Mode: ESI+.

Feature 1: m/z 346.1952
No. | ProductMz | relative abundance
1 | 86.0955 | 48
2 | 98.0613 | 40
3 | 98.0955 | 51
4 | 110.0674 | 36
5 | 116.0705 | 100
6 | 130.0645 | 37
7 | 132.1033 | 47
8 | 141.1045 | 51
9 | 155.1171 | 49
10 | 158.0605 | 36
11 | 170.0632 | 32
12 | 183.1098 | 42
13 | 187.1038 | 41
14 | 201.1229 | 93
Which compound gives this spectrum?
Likely formula C15H27N3O6 ([M+H]+, ion C15H28N3O6+). This scan alone may not settle the call. It comes off at 131 s.
Ranked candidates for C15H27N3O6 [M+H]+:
Glu-Val-Val, CC(C)C(NC(=O)C(NC(=O)C(N)CCC(=O)O)C(C)C)C(=O)O 0.30
something else 0.70
Peak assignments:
201.1229: C9H17N2O3+ (loss of C6H11NO3)
158.0605: C10H8NO+ (loss of C5H20N2O5)
155.1171: C8H15N2O+ (loss of C7H13NO5)
132.1033: C6H14NO2+
130.0645: C9H8N+
116.0705: C5H10NO2+
98.0955: C6H12N+
98.0613: C5H8NO+
86.0955: C5H12N+

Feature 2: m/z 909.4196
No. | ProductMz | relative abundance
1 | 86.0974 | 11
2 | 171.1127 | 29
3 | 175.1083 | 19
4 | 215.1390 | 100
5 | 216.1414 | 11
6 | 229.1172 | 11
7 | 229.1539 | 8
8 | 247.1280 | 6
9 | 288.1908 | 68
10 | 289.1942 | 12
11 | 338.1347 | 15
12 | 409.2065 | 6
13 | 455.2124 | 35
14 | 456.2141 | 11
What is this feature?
Best ion formula, uncertain: C40H61N8O16+. It comes off at 148 s.
Ranked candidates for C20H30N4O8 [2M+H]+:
CC(C)C(NC(=O)C1CCCN1C(=O)C(CCC(=O)O)NC(=O)C1CCC(=O)N1)C(=O)O (in silico) 0.16
something else 0.84
Peak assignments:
175.1083: C7H15N2O3+
171.1127: C8H15N2O2+
86.0974: C5H12N+

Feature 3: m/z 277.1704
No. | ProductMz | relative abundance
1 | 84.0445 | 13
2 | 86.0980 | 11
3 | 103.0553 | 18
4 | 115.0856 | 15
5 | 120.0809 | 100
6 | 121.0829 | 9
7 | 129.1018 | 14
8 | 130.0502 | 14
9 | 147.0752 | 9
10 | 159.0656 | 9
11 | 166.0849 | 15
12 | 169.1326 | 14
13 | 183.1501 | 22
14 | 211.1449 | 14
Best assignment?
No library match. No formula scored well. Small ions: 115.0856 C5H11N2O+, 86.0980 C5H12N+. It comes off at 172 s.

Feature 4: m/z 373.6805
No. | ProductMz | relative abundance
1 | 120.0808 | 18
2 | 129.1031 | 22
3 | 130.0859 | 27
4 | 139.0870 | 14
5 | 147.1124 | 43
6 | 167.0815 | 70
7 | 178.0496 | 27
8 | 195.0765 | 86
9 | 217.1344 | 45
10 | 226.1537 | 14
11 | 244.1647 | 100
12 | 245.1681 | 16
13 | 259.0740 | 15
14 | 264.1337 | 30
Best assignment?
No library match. No formula scored well. It comes off at 173 s.

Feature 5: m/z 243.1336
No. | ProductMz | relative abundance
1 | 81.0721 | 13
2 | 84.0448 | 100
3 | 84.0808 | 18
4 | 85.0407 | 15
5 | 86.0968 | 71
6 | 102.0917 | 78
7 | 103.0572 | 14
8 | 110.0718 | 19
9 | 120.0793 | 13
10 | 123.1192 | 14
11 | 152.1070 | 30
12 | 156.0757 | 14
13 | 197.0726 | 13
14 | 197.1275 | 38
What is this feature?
Likely formula C11H18N2O4 ([M+H]+, ion C11H19N2O4+). It comes off at 138 s.
Ranked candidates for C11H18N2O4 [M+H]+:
CC(C)CC1NC(=O)C(CCC(=O)O)NC1=O 0.04
3-(5-butan-2-yl-3,6-dioxopiperazin-2-yl)propanoic acid, CCC(C)C1NC(=O)C(CCC(=O)O)NC1=O 0.04
Pyroglutamylleucine, CC(C)CC(NC(=O)C1CCC(=O)N1)C(=O)O 0.03
something else 0.89
Peak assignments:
197.1275: C10H17N2O2+ (loss of CH2O2)
152.1070: C9H14NO+ (loss of C2H5NO3)
120.0793: C8H10N+ (loss of C3H9NO4)
102.0917: C5H12NO+ (loss of C6H7NO3)
86.0968: C5H12N+ (loss of C6H7NO4)
85.0407: C3H5N2O+ (loss of C8H14O3)
84.0808: C5H10N+ (loss of C6H9NO4)
84.0448: C4H6NO+ (loss of C7H13NO3)

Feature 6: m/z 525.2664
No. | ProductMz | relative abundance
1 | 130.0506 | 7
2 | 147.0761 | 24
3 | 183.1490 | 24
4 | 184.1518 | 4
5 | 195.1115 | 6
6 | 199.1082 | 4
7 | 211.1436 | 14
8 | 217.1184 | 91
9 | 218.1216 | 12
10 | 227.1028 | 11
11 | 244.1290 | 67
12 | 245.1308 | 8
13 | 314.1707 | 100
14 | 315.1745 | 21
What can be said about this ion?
Likely formula C23H36N6O8 ([M+H]+, ion C23H37N6O8+). Class: Polypeptides. This scan alone may not settle the call. It comes off at 169 s.
Peak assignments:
244.1290: C10H18N3O4+
211.1436: C11H19N2O2+
199.1082: C9H15N2O3+
183.1490: C10H19N2O+
147.0761: C5H11N2O3+
130.0506: C5H8NO3+

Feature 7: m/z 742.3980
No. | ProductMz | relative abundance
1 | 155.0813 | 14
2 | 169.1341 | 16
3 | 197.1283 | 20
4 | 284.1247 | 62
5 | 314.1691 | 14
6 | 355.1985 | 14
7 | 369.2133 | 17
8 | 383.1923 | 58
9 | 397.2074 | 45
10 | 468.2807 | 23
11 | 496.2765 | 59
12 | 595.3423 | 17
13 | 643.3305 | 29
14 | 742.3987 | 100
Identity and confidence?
Tentatively CCC(C)C(NC(=O)C(CCC(=O)O)NC(=O)CNC(=O)C1CCCN1C(=O)C(N)C(C)C)C(=O)NC(C(=O)NC(CCC(=O)O)C(=O)O)C(C)C or a related isomer (C33H55N7O12, [M+H]+). It comes off at 180 s.
Ranked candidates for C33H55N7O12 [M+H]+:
CCC(C)C(NC(=O)C(CCC(=O)O)NC(=O)CNC(=O)C1CCCN1C(=O)C(N)C(C)C)C(=O)NC(C(=O)NC(CCC(=O)O)C(=O)O)C(C)C 0.61
CC(C)CC(NC(=O)C(CCC(=O)O)NC(=O)CNC(=O)C1CCCN1C(=O)C(N)C(C)C)C(=O)NC(C(=O)NC(CCC(=O)O)C(=O)O)C(C)C (in silico) 0.03
something else 0.36
Peak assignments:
742.3987: C33H56N7O12+ precursor
643.3305: C28H47N6O11+ (loss of C5H9NO)
197.1283: C10H17N2O2+
169.1341: C9H17N2O+
155.0813: C7H11N2O2+

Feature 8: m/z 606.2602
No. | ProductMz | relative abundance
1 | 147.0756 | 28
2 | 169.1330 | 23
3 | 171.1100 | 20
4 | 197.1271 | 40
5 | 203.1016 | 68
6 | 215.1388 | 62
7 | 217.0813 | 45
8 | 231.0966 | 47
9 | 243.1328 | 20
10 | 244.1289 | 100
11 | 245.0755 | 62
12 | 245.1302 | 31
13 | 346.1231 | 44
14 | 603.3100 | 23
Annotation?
Likely formula C24H39N5O13 ([M+H]+, ion C24H40N5O13+). It comes off at 144 s.
Peak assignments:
244.1289: C10H18N3O4+
231.0966: C9H15N2O5+
217.0813: C8H13N2O5+
215.1388: C10H19N2O3+
203.1016: C8H15N2O4+
169.1330: C9H17N2O+
147.0756: C5H11N2O3+

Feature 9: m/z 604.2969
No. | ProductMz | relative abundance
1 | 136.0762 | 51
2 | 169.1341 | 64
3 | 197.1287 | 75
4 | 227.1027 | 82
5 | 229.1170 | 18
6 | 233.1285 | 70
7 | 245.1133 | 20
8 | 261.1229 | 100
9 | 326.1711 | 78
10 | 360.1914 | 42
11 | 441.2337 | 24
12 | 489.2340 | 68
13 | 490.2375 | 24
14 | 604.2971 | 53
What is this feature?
[M+H]+ of C29H41N5O9; probably beta-casochemotide-1, CC(C)C(NC(=O)C1CCCN1C(=O)C(N)Cc1ccc(O)cc1)C(=O)NC(CCC(=O)O)C(=O)N1CCCC1C(=O)O or a near isomer. Class: Polypeptides. It comes off at 163 s.
Ranked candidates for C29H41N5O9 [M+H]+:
beta-casochemotide-1, CC(C)C(NC(=O)C1CCCN1C(=O)C(N)Cc1ccc(O)cc1)C(=O)NC(CCC(=O)O)C(=O)N1CCCC1C(=O)O 0.74
something else 0.26
Peak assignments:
604.2971: C29H42N5O9+ precursor
489.2340: C24H33N4O7+ (loss of C5H9NO2)
261.1229: C14H17N2O3+
245.1133: C10H17N2O5+
233.1285: C13H17N2O2+
227.1027: C10H15N2O4+
197.1287: C10H17N2O2+
169.1341: C9H17N2O+
136.0762: C8H10NO+

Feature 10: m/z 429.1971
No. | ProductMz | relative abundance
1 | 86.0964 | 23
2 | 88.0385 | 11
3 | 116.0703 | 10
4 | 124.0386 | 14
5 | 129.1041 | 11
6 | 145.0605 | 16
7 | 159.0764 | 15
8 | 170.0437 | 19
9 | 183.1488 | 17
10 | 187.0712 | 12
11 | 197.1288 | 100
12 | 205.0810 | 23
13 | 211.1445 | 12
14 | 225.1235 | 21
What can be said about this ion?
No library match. No formula scored well. Small ions: 129.1041 C6H13N2O+, 116.0703 C5H10NO2+, 88.0385 C3H6NO2+, 86.0964 C5H12N+. Often a marker: 86.0964 (leucine or isoleucine immonium); isomers are possible. It comes off at 166 s.

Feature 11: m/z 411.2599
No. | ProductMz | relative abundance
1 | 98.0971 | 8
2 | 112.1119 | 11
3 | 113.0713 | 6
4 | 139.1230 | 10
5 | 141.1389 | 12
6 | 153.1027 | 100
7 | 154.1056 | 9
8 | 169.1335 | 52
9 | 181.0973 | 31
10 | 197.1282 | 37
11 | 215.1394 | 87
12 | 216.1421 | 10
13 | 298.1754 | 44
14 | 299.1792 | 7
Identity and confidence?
Likely formula C20H34N4O5 ([M+H]+, ion C20H35N4O5+). It comes off at 175 s.
Peak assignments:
298.1754: C14H24N3O4+ (loss of C6H11NO)
215.1394: C10H19N2O3+ (loss of C10H16N2O2)
197.1282: C10H17N2O2+
181.0973: C9H13N2O2+
169.1335: C9H17N2O+
153.1027: C8H13N2O+
141.1389: C8H17N2+
139.1230: C8H15N2+
113.0713: C5H9N2O+
112.1119: C7H14N+
98.0971: C6H12N+

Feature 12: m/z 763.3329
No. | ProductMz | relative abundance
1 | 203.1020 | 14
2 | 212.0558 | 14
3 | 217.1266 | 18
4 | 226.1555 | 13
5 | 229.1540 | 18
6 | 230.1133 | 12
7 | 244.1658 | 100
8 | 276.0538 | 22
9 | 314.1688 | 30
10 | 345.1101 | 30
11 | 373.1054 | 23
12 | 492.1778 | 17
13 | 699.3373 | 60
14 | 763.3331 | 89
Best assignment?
Best ion formula, uncertain: C35H51N6O11S+. It comes off at 191 s.
Peak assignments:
763.3331: C35H51N6O11S+ precursor
244.1658: C11H22N3O3+
230.1133: C9H16N3O4+
229.1540: C11H21N2O3+
226.1555: C11H20N3O2+
217.1266: C11H21O2S+

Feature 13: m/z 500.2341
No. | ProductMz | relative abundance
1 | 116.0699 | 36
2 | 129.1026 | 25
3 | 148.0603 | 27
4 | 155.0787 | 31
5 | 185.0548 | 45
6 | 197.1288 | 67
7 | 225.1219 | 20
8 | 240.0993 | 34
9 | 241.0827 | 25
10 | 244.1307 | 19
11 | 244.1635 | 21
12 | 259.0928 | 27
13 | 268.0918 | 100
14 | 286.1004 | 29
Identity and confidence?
Best ion formula, uncertain: C21H34N5O9+. This ion alone may not settle the call. It comes off at 133 s.
Peak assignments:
259.0928: C10H15N2O6+
244.1635: C11H22N3O3+
241.0827: C10H13N2O5+
197.1288: C10H17N2O2+
185.0548: C7H9N2O4+
129.1026: C6H13N2O+
116.0699: C5H10NO2+

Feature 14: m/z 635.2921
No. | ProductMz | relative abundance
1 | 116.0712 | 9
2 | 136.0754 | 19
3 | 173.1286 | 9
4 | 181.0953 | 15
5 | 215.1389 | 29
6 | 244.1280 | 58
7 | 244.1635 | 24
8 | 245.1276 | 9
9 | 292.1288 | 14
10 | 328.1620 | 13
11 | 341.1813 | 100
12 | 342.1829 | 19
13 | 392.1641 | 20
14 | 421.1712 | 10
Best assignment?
Best ion formula, uncertain: C29H43N6O8S+. This scan alone may not settle the call. It comes off at 141 s.
Peak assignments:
245.1276: C14H17N2O2+
244.1635: C11H22N3O3+
215.1389: C10H19N2O3+
173.1286: C8H17N2O2+
136.0754: C8H10NO+
116.0712: C5H10NO2+

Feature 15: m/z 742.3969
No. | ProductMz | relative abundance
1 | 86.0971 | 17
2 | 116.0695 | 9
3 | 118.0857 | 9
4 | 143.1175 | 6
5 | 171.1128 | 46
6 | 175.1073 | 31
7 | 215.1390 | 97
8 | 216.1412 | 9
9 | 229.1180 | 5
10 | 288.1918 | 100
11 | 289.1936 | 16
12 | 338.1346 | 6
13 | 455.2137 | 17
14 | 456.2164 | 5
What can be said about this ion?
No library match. No formula scored well. Small ions: 118.0857 C5H12NO2+, 116.0695 C5H10NO2+, 86.0971 C5H12N+. Often a marker: 86.0971 (leucine or isoleucine immonium); isomers are possible. It comes off at 147 s.

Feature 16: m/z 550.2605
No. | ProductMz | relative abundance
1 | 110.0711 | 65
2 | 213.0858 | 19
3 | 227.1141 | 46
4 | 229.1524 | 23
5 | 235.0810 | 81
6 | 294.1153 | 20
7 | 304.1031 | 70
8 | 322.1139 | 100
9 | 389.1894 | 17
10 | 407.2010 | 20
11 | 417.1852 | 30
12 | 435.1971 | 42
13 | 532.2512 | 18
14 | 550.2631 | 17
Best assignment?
Likely formula C24H35N7O8 ([M+H]+, ion C24H36N7O8+). It comes off at 131 s.
Peak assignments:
550.2631: C24H36N7O8+ precursor
532.2512: C24H34N7O7+ (loss of H2O)
229.1524: C11H21N2O3+
110.0711: C5H8N3+

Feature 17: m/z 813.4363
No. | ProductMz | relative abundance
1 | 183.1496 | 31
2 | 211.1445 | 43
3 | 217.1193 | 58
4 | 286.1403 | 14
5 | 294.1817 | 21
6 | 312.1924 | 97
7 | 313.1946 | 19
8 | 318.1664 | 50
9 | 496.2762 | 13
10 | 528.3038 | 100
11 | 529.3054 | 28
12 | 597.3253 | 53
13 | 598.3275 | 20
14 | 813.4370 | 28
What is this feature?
Likely formula C36H60N8O13 ([M+H]+, ion C36H61N8O13+). It comes off at 180 s.
Peak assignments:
813.4370: C36H61N8O13+ precursor
294.1817: C15H24N3O3+
211.1445: C11H19N2O2+
183.1496: C10H19N2O+

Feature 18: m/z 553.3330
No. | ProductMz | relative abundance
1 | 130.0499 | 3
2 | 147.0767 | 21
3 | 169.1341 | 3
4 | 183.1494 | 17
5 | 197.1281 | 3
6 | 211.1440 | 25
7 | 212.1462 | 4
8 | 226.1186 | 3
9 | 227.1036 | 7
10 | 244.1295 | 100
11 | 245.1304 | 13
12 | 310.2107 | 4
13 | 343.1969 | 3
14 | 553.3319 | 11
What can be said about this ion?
Tentatively CC(C)CC(N)C(=O)N1CCCC1C(=O)NC(C(=O)N1CCCC1C(=O)NC(CCC(N)=O)C(=O)O)C(C)C or a related isomer (C26H44N6O7, [M+H]+). It comes off at 166 s.
Ranked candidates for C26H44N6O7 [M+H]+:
CC(C)CC(N)C(=O)N1CCCC1C(=O)NC(C(=O)N1CCCC1C(=O)NC(CCC(N)=O)C(=O)O)C(C)C 0.54
CCC(C)C(N)C(=O)N1CCCC1C(=O)NC(C(=O)N1CCCC1C(=O)NC(CCC(N)=O)C(=O)O)C(C)C (in silico) 0.07
something else 0.39
Peak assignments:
553.3319: C26H45N6O7+ precursor
244.1295: C10H18N3O4+
211.1440: C11H19N2O2+
183.1494: C10H19N2O+
147.0767: C5H11N2O3+

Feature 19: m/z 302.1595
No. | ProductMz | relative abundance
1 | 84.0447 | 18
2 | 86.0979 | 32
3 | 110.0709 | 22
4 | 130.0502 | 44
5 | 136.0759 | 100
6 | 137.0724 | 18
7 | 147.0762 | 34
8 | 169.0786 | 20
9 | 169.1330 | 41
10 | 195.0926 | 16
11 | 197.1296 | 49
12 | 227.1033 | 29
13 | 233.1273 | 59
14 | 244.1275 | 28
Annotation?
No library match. No formula scored well. Small ions: 86.0979 C5H12N+. Often a marker: 86.0979 (leucine or isoleucine immonium); isomers are possible. It comes off at 157 s.

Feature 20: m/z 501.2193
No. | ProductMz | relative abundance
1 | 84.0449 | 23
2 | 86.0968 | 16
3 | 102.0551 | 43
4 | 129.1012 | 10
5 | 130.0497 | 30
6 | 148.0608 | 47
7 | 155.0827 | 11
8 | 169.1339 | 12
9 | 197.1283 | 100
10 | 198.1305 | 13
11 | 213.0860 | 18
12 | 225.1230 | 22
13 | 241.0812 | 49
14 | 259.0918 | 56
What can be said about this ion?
Likely formula C21H32N4O10 ([M+H]+, ion C21H33N4O10+). Class: Polypeptides. It comes off at 164 s.
Ranked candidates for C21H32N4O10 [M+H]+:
CC(C)CC(NC(=O)C1CCC(=O)N1)C(=O)NC(CCC(=O)O)C(=O)NC(CCC(=O)O)C(=O)O (in silico) 0.08
CCC(C)C(NC(=O)C1CCC(=O)N1)C(=O)NC(CCC(=O)O)C(=O)NC(CCC(=O)O)C(=O)O (in silico) 0.07
something else 0.85
Peak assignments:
259.0918: C10H15N2O6+
241.0812: C10H13N2O5+
225.1230: C11H17N2O3+
213.0860: C9H13N2O4+
197.1283: C10H17N2O2+
169.1339: C9H17N2O+
155.0827: C7H11N2O2+
148.0608: C5H10NO4+
130.0497: C5H8NO3+
129.1012: C6H13N2O+
102.0551: C4H8NO2+
86.0968: C5H12N+
84.0449: C4H6NO+

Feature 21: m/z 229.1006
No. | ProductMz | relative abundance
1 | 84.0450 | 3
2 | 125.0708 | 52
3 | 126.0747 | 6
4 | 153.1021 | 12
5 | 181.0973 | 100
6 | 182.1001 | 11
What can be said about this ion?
Tentatively cyclo(methionylpropyl), CSCCC1NC(=O)C2CCCN2C1=O or a related isomer (C10H16N2O2S, [M+H]+). It comes off at 150 s.
Ranked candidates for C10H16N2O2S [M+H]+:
cyclo(methionylpropyl), CSCCC1NC(=O)C2CCCN2C1=O 0.60
something else 0.40
Peak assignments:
181.0973: C9H13N2O2+ (loss of CH4S)
153.1021: C8H13N2O+ (loss of C2H4OS)
125.0708: C6H9N2O+ (loss of C4H8OS)

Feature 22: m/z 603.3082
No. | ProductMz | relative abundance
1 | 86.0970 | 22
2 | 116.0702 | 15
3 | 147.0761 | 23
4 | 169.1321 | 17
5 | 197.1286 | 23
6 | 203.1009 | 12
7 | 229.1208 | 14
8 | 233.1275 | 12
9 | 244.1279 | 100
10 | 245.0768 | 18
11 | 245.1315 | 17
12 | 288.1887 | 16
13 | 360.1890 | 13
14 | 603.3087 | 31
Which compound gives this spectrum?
Tentatively CC(C)C(N)C(=O)N1CCCC1C(=O)NC(Cc1ccc(O)cc1)C(=O)N1CCCC1C(=O)NC(CCC(N)=O)C(=O)O or a related isomer (C29H42N6O8, [M+H]+). Class: Polypeptides. This scan alone may not settle the call. It comes off at 131 s.
Ranked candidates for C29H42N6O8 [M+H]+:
CC(C)C(N)C(=O)N1CCCC1C(=O)NC(Cc1ccc(O)cc1)C(=O)N1CCCC1C(=O)NC(CCC(N)=O)C(=O)O 0.69
something else 0.31
Peak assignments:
603.3087: C29H43N6O8+ precursor
233.1275: C13H17N2O2+
197.1286: C10H17N2O2+
147.0761: C5H11N2O3+
116.0702: C5H10NO2+
86.0970: C5H12N+

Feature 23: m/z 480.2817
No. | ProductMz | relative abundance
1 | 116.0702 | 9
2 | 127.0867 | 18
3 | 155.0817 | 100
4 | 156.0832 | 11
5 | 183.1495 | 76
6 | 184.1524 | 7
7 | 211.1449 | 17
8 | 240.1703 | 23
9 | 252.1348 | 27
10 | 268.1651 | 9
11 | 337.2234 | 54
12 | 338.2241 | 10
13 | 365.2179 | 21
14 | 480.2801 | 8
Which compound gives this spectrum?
Tentatively CCC(C)C(NC(=O)C1CCCN1C(=O)CNC(=O)C1CCCN1)C(=O)N1CCCC1C(=O)O or a related isomer (C23H37N5O6, [M+H]+). Class: Polypeptides. It comes off at 181 s.
Ranked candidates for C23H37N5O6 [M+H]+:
CCC(C)C(NC(=O)C1CCCN1C(=O)CNC(=O)C1CCCN1)C(=O)N1CCCC1C(=O)O 0.55
CC(C)CC(NC(=O)C1CCCN1C(=O)CNC(=O)C1CCCN1)C(=O)N1CCCC1C(=O)O (in silico) 0.03
something else 0.42
Peak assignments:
480.2801: C23H38N5O6+ precursor
365.2179: C18H29N4O4+ (loss of C5H9NO2)
337.2234: C17H29N4O3+ (loss of C6H9NO3)
268.1651: C13H22N3O3+
252.1348: C12H18N3O3+
240.1703: C12H22N3O2+
211.1449: C11H19N2O2+
183.1495: C10H19N2O+
155.0817: C7H11N2O2+
127.0867: C6H11N2O+
116.0702: C5H10NO2+

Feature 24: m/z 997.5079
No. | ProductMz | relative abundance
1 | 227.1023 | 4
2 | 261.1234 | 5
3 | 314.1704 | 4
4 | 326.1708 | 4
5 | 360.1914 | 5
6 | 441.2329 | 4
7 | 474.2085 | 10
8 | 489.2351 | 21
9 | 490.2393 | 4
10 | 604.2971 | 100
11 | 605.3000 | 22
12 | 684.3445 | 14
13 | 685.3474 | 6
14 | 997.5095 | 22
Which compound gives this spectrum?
Best ion formula, uncertain: C46H69N12O13+. It comes off at 174 s.

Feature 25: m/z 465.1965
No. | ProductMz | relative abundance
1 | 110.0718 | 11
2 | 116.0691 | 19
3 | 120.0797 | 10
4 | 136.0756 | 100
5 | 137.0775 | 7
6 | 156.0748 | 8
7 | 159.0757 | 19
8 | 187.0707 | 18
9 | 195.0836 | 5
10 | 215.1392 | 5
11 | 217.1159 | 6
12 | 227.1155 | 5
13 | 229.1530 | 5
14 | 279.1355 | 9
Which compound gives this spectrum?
Likely formula C21H28N4O8 ([M+H]+, ion C21H29N4O8+). This scan alone may not settle the call. It comes off at 130 s.
Peak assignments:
229.1530: C11H21N2O3+
217.1159: C9H17N2O4+
215.1392: C10H19N2O3+
187.0707: C7H11N2O4+
159.0757: C6H11N2O3+
136.0756: C8H10NO+
120.0797: C8H10N+
110.0718: C5H8N3+

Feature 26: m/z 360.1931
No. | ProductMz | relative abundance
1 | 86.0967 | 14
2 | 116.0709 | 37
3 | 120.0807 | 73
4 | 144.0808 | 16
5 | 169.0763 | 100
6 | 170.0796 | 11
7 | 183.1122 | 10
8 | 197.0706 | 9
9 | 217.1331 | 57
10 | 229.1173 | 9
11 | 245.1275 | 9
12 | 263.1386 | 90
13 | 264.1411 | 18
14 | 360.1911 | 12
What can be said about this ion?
Tentatively Pro-Phe-Pro, O=C(NC(Cc1ccccc1)C(=O)N1CCCC1C(=O)O)C1CCCN1 or a related isomer (C19H25N3O4, [M+H]+). It comes off at 160 s.
Ranked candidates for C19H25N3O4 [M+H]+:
Pro-Phe-Pro, O=C(NC(Cc1ccccc1)C(=O)N1CCCC1C(=O)O)C1CCCN1 0.37
Phe-Pro-Pro, NC(Cc1ccccc1)C(=O)N1CCCC1C(=O)N1CCCC1C(=O)O 0.07
Pro-Pro-Phe, O=C(O)C(Cc1ccccc1)NC(=O)C1CCCN1C(=O)C1CCCN1 0.03
something else 0.53
Peak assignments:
360.1911: C19H26N3O4+ precursor
263.1386: C14H19N2O3+ (loss of C5H7NO)
245.1275: C14H17N2O2+ (loss of C5H9NO2)
229.1173: C10H17N2O4+ (loss of C9H9N)
217.1331: C13H17N2O+ (loss of C6H9NO3)
197.0706: C12H9N2O+ (loss of C7H17NO3)
183.1122: C9H15N2O2+ (loss of C10H11NO2)
169.0763: C11H9N2+ (loss of C8H17NO4)
144.0808: C10H10N+
120.0807: C8H10N+
116.0709: C5H10NO2+
86.0967: C5H12N+

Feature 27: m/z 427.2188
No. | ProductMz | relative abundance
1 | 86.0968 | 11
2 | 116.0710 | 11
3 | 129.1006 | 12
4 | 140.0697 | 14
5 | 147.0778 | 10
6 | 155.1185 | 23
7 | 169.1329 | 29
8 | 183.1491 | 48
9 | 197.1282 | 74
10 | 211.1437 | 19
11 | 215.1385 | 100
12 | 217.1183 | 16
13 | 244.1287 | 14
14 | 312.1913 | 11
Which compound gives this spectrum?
Best ion formula, uncertain: C19H31N4O7+. It comes off at 142 s.
Peak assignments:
312.1913: C15H26N3O4+ (loss of C4H5NO3)
244.1287: C10H18N3O4+ (loss of C9H13NO3)
217.1183: C9H17N2O4+
215.1385: C10H19N2O3+
211.1437: C11H19N2O2+
197.1282: C10H17N2O2+
183.1491: C10H19N2O+
169.1329: C9H17N2O+
155.1185: C8H15N2O+
147.0778: C5H11N2O3+
140.0697: C7H10NO2+
129.1006: C6H13N2O+
116.0710: C5H10NO2+
86.0968: C5H12N+

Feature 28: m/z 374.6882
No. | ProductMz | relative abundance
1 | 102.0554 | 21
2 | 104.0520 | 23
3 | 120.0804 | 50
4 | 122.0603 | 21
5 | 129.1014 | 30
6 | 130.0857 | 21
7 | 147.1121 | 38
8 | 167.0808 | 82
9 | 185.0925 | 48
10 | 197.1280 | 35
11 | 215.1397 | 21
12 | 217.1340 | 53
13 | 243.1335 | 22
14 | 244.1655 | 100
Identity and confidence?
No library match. No formula scored well. Small ions: 102.0554 C4H8NO2+. It comes off at 187 s.

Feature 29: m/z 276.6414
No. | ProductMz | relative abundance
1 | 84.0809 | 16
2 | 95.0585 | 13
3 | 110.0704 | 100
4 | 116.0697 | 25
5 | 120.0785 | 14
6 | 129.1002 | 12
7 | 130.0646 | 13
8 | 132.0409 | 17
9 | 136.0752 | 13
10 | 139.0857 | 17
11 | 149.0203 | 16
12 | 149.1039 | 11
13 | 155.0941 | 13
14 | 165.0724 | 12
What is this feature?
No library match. No formula scored well. It comes off at 129 s.

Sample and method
Source given for the study: environmental samples
MS platform: maXis
Preparation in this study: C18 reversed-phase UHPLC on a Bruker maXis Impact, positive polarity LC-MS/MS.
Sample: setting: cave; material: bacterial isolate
Title: Cave Bacteria Metabolic Profiling
